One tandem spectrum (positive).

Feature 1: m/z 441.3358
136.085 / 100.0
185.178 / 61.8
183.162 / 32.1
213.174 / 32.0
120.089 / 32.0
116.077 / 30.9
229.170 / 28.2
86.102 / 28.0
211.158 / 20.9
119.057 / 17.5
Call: No formula scored well. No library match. RT 3.5 min.

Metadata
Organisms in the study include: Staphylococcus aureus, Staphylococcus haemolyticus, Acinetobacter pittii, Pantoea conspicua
Mass spectrometer: maXis
Run details: method: C18 reversed phase, positive mode, maXis Impact; extract: 50% methanol; material: bacterial isolate extract
Project: Metabolome vs Metagenome Project
